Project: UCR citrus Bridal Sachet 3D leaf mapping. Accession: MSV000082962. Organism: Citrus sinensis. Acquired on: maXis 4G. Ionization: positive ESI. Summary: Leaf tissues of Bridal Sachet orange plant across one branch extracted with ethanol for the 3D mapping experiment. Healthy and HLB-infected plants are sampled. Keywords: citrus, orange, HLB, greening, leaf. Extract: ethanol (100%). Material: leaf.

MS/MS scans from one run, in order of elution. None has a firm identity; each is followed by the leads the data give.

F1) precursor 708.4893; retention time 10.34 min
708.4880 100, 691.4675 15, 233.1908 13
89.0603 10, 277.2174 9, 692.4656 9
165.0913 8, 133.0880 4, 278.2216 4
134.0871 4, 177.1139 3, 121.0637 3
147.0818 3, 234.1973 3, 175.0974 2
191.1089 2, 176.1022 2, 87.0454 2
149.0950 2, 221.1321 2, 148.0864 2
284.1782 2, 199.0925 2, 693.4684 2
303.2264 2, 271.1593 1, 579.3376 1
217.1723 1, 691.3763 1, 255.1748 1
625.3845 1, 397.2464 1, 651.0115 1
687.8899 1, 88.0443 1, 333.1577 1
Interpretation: Ion formula C36H70NO12+; adduct and structure open. A better scan would help confirm this. Estimated probability 0.96.
Assigned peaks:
m/z 708.4880 C36H70NO12+ (precursor)
m/z 691.4675 C36H67O12+ (loss of NH3)
m/z 579.3376 C28H51O12+
m/z 277.2174 C18H29O2+
m/z 255.1748 C18H23O+
m/z 233.1908 C16H25O+
m/z 221.1321 C17H17+
m/z 175.0974 C8H15O4+
m/z 165.0913 C10H13O2+
m/z 149.0950 C10H13O+
m/z 121.0637 C8H9O+
m/z 89.0603 C4H9O2+
m/z 87.0454 C4H7O2+

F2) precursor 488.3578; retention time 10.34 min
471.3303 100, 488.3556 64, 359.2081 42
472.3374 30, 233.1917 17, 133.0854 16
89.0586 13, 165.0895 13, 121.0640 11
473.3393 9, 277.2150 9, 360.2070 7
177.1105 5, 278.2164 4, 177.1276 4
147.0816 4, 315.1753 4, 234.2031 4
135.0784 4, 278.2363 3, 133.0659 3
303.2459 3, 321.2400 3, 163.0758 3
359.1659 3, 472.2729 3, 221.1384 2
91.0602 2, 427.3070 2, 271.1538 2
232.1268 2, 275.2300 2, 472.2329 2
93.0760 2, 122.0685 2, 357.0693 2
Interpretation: Likely CC(C)(C)CC(C)(C)c1ccc(OCCOCCOCCOCCOCCOCCO)cc1 (C26H46O7, [M+NH4]+). Estimated probability 0.75.
Chance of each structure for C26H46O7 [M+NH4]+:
CC(C)(C)CC(C)(C)c1ccc(OCCOCCOCCOCCOCCOCCO)cc1: 0.75
none of these: 0.25
Assigned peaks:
m/z 488.3556 C26H50NO7+ (precursor)
m/z 471.3303 C26H47O7+ (loss of NH3)
m/z 359.2081 C18H31O7+ (*c1ccc(OCCOCCOCCOCCOCCOCCO)cc1)
m/z 233.1917 C16H25O+ (*CCOc1ccc(C(C)(C)CC(C)(C)C)cc1)
m/z 177.1276 C12H17O+
m/z 165.0895 C10H13O2+
m/z 147.0816 C10H11O+
m/z 121.0640 C8H9O+

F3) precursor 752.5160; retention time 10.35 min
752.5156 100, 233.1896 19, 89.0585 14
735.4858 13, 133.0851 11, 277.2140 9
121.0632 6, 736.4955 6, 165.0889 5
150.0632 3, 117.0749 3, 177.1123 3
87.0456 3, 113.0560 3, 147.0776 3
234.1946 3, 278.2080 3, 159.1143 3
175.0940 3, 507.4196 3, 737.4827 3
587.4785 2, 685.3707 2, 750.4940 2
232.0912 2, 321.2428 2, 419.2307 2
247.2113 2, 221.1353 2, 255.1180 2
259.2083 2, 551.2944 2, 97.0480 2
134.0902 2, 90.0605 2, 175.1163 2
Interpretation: Ion formula probably C38H74NO13+. Estimated probability 0.57.
Assigned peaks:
m/z 752.5156 C38H74NO13+ (precursor)
m/z 735.4858 C38H71O13+ (loss of NH3)
m/z 507.4196 C28H59O7+
m/z 419.2307 C20H35O9+
m/z 321.2428 C20H33O3+
m/z 277.2140 C18H29O2+
m/z 255.1180 C20H15+
m/z 233.1896 C16H25O+
m/z 221.1353 C10H21O5+
m/z 177.1123 C8H17O4+
m/z 175.0940 C8H15O4+
m/z 165.0889 C10H13O2+
m/z 133.0851 C6H13O3+
m/z 121.0632 C8H9O+
m/z 89.0585 C4H9O2+
